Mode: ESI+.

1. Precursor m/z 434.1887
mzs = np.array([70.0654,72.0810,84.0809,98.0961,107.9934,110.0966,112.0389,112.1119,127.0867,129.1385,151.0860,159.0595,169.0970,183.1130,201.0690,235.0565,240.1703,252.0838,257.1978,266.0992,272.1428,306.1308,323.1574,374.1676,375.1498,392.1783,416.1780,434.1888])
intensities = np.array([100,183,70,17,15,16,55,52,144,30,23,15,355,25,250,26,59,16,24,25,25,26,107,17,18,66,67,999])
C17H32N5O4S2+; most likely C17H31N5O4S2 as [M+H]+. No structure assigned. RT 0.4 min.
Peaks: m/z 434.1888 precursor; m/z 416.1780 C17H30N5O3S2+; m/z 392.1783 C15H30N5O3S2+; m/z 374.1676 C15H28N5O2S2+; m/z 323.1574 C12H27N4O2S2+; m/z 306.1308 C12H24N3O2S2+; m/z 272.1428 C12H22N3O2S+; m/z 266.0992 C9H20N3O2S2+; m/z 257.1978 C12H25N4O2+; m/z 240.1703 C12H22N3O2+; m/z 235.0565 C8H15N2O2S2+; m/z 183.1130 C9H15N2O2+; m/z 169.0970 C8H13N2O2+; m/z 159.0595 C6H11N2OS+; m/z 151.0860 C8H11N2O+; m/z 129.1385 C7H17N2+; m/z 127.0867 C6H11N2O+; m/z 112.1119 C7H14N+; m/z 112.0389 C5H6NO2+; m/z 110.0966 C7H12N+; m/z 107.9934 C2H6NS2+; m/z 98.0961 C6H12N+; m/z 84.0809 C5H10N+; m/z 72.0810 C4H10N+; m/z 70.0654 C4H8N+

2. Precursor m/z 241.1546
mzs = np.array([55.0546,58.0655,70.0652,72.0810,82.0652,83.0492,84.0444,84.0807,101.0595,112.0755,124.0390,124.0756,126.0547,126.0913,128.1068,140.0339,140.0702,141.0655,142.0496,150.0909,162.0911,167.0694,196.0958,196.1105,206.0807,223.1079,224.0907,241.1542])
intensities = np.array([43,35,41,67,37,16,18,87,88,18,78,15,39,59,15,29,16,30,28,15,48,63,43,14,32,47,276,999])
Ion formula probably C12H21N2O3+. A better scan would help confirm this. RT 0.4 min.
Peaks: m/z 241.1542 precursor; m/z 196.0958 C10H14NO3+; m/z 167.0694 C9H11O3+; m/z 162.0911 C10H12NO+; m/z 150.0909 C9H12NO+; m/z 142.0496 C6H8NO3+; m/z 141.0655 C6H9N2O2+; m/z 140.0702 C7H10NO2+; m/z 140.0339 C6H6NO3+; m/z 128.1068 C7H14NO+; m/z 126.0913 C7H12NO+; m/z 126.0547 C6H8NO2+; m/z 124.0756 C7H10NO+; m/z 124.0390 C6H6NO2+; m/z 112.0755 C6H10NO+; m/z 101.0595 C5H9O2+; m/z 84.0807 C5H10N+; m/z 84.0444 C4H6NO+; m/z 83.0492 C5H7O+; m/z 82.0652 C5H8N+; m/z 72.0810 C4H10N+; m/z 70.0652 C4H8N+; m/z 58.0655 C3H8N+; m/z 55.0546 C4H7+

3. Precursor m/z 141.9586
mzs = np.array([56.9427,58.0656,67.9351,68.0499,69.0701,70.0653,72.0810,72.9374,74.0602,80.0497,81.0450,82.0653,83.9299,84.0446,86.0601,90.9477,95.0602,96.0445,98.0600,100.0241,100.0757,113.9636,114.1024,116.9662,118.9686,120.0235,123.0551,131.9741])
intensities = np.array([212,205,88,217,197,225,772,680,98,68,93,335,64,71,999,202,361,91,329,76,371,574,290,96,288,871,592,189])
Probably not a sample metabolite as such: iron adduct ion, FeC3H4NO2+. A better scan would help confirm this. RT 0.4 min.

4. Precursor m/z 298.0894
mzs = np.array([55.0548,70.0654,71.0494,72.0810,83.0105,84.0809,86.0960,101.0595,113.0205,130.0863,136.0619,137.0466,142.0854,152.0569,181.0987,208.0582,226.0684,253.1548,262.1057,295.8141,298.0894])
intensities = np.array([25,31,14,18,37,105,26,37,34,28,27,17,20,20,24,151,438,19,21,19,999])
C11H17NNaO7+; most likely C11H17NO7 as [M+Na]+. No structure assigned. RT 0.5 min.
Peaks: m/z 298.0894 precursor; m/z 226.0684 C8H13NNaO5+; m/z 208.0582 C8H11NNaO4+; m/z 142.0854 C7H12NO2+; m/z 130.0863 C6H12NO2+; m/z 113.0205 C3H6NaO3+; m/z 101.0595 C5H9O2+; m/z 86.0960 C5H12N+; m/z 84.0809 C5H10N+; m/z 83.0105 C2H4NaO2+; m/z 72.0810 C4H10N+; m/z 70.0654 C4H8N+; m/z 55.0548 C4H7+
Possible structures for C11H17NO7 [M+Na]+ (probability): CC(O)=NC1C2OCC(O2)C(O)C1OC(C)C(=O)O: 0.14; other: 0.86

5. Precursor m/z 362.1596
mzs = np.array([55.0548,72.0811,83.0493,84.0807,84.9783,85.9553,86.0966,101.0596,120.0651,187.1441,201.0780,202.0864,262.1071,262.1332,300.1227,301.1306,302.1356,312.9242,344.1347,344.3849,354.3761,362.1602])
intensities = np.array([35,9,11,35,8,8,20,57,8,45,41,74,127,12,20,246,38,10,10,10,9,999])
Candidate ion formulas, none certain: C19H24NO6+ (score 0.81, explains 69%). Assuming C19H24NO6+: peaks explained: 300.1227 C17H18NO4+, 262.1071 C14H16NO4+, 202.0864 C12H12NO2+, 101.0596 C5H9O2+, 83.0493 C5H7O+, 55.0548 C4H7+. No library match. RT 0.5 min.

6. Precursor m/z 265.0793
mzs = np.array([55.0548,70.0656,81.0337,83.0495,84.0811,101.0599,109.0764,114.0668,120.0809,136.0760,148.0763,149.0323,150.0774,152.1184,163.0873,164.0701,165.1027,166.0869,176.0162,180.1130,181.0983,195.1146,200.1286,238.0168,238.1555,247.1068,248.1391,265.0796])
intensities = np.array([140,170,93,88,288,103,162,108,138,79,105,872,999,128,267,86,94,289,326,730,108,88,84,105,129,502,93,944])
Composition C10H14N2NaO5+; not identified further. RT 0.5 min.

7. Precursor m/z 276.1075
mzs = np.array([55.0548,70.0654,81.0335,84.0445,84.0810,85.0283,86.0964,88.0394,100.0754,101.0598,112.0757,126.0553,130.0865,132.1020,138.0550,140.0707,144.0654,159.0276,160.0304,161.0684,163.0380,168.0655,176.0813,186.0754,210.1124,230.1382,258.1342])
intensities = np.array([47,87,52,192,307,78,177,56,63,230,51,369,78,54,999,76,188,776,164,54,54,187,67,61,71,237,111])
[M+H-H2O]+ of C11H19NO8; best candidate, uncertain: N-Acetylmuramic Acid, CC(=O)NC1C(O)OC(CO)C(O)C1OC(C)C(=O)O. RT 0.5 min.
Peaks: m/z 186.0754 C8H12NO4+; m/z 168.0655 C8H10NO3+; m/z 163.0380 C9H7O3+; m/z 144.0654 C6H10NO3+; m/z 140.0707 C7H10NO2+; m/z 138.0550 C7H8NO2+; m/z 132.1020 C6H14NO2+; m/z 130.0865 C6H12NO2+; m/z 126.0553 C6H8NO2+; m/z 112.0757 C6H10NO+; m/z 101.0598 C5H9O2+; m/z 100.0754 C5H10NO+; m/z 88.0394 C3H6NO2+; m/z 86.0964 C5H12N+; m/z 85.0283 C4H5O2+; m/z 84.0810 C5H10N+; m/z 84.0445 C4H6NO+; m/z 81.0335 C5H5O+; m/z 70.0654 C4H8N+; m/z 55.0548 C4H7+
Possible structures (probability): N-Acetylmuramic Acid, CC(=O)NC1C(O)OC(CO)C(O)C1OC(C)C(=O)O as [M+H-H2O]+: 0.69; CC(O)=NC1C2OCC(O2)C(O)C1OC(C)C(=O)O as [M+H]+: 0.17; other: 0.14

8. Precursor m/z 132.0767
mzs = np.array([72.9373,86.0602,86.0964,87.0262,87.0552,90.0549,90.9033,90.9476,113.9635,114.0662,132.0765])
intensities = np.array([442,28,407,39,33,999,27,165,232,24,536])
[M+H]+ of C4H9N3O2, probably Creatine, CN(CC(=O)O)C(=N)N. RT 0.5 min.

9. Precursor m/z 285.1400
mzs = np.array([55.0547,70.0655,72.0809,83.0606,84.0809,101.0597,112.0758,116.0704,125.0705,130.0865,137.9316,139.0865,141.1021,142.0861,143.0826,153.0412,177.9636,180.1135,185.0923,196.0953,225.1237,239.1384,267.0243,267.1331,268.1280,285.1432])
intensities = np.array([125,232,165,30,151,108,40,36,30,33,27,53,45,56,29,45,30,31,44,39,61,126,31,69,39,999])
Small ions: 142.0861 C7H12NO2+, 141.1021 C7H13N2O+, 130.0865 C6H12NO2+, 116.0704 C5H10NO2+, 112.0758 C6H10NO+, 84.0809 C5H10N+, 83.0606 C4H7N2+, 72.0809 C4H10N+, 70.0655 C4H8N+, 55.0547 C4H7+. Commonly read as 84.0809 (lysine or pipecolate immonium), 70.0655 (proline immonium), though other structures fit. No confident formula. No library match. RT 0.4 min.

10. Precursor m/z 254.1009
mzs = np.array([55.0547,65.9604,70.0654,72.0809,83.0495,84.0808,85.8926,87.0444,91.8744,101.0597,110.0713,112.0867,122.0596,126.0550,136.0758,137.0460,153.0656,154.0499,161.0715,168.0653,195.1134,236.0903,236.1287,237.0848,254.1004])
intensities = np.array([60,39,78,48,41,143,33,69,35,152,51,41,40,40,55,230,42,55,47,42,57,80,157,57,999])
Ion formula probably C10H17NNaO5+. This ion alone may not settle the call. RT 0.5 min.

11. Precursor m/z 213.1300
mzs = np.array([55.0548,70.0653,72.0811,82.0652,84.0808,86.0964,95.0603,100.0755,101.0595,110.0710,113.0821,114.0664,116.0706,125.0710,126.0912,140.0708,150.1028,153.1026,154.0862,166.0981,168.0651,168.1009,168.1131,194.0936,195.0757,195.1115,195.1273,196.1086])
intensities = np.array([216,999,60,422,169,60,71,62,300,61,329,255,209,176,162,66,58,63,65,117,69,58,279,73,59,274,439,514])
Small ions: 100.0755 C5H10NO+, 55.0548 C4H7+. No confident formula. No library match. RT 0.4 min.

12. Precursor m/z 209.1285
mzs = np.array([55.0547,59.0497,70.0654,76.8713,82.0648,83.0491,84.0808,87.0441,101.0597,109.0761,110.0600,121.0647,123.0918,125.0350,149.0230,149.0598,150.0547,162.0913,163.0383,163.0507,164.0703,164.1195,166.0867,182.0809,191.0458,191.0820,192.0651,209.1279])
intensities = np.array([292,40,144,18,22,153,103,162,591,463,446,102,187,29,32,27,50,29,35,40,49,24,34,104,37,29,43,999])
Ion formula probably C11H17N2O2+. RT 0.4 min.
Peaks: m/z 209.1279 precursor; m/z 166.0867 C9H12NO2+; m/z 164.0703 C9H10NO2+; m/z 162.0913 C10H12NO+; m/z 150.0547 C8H8NO2+; m/z 149.0598 C9H9O2+; m/z 125.0350 C5H5N2O2+; m/z 123.0918 C7H11N2+; m/z 121.0647 C8H9O+; m/z 110.0600 C6H8NO+; m/z 109.0761 C6H9N2+; m/z 101.0597 C5H9O2+; m/z 87.0441 C4H7O2+; m/z 84.0808 C5H10N+; m/z 83.0491 C5H7O+; m/z 70.0654 C4H8N+; m/z 59.0497 C3H7O+; m/z 55.0547 C4H7+

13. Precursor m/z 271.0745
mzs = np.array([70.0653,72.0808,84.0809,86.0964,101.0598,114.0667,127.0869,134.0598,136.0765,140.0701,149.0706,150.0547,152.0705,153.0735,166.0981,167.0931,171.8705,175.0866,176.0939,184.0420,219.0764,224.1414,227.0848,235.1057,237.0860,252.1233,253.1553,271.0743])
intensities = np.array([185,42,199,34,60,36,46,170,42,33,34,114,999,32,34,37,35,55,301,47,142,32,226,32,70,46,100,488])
Ion formula probably C11H15N2O4S+. RT 0.5 min.
Peaks: m/z 271.0743 precursor; m/z 237.0860 C11H13N2O4+; m/z 227.0848 C10H15N2O2S+; m/z 219.0764 C11H11N2O3+; m/z 184.0420 C8H10NO2S+; m/z 176.0939 C10H12N2O+•; m/z 175.0866 C10H11N2O+; m/z 152.0705 C8H10NO2+; m/z 150.0547 C8H8NO2+; m/z 136.0765 C8H10NO+; m/z 134.0598 C8H8NO+; m/z 127.0869 C6H11N2O+; m/z 101.0598 C5H9O2+; m/z 84.0809 C5H10N+; m/z 72.0808 C4H10N+; m/z 70.0653 C4H8N+
Possible structures for C11H14N2O4S [M+H]+ (probability): Cc1ncc(CO)c(C2NC(C(=O)O)CS2)c1O: 0.33; other: 0.67

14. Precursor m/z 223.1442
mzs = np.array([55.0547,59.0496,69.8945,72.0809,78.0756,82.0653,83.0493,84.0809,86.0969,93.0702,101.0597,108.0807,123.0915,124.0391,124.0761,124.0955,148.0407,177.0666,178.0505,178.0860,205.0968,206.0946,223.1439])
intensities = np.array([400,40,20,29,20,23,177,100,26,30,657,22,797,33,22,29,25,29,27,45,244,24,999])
Ion formula probably C12H19N2O2+. RT 0.5 min.
Peaks: m/z 223.1439 precursor; m/z 178.0860 C10H12NO2+; m/z 124.0391 C6H6NO2+; m/z 123.0915 C7H11N2+; m/z 101.0597 C5H9O2+; m/z 84.0809 C5H10N+; m/z 83.0493 C5H7O+; m/z 59.0496 C3H7O+; m/z 55.0547 C4H7+

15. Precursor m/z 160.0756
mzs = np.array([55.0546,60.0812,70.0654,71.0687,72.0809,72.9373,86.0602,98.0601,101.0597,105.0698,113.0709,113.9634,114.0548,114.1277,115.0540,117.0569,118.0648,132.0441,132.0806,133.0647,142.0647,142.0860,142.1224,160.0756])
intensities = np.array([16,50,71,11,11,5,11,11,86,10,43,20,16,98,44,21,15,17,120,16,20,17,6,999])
C10H10NO+; most likely C10H9NO as [M+H]+. No structure assigned. RT 0.5 min.

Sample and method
Sample origin: Rattus
Acquired on: Q Exactive
Preparation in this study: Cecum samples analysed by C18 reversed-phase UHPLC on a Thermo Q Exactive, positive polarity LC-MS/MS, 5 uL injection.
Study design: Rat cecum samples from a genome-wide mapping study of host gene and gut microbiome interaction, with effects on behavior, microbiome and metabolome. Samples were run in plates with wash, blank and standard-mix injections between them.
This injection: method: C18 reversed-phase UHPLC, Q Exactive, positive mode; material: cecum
Study: SEED - Rat Cecum
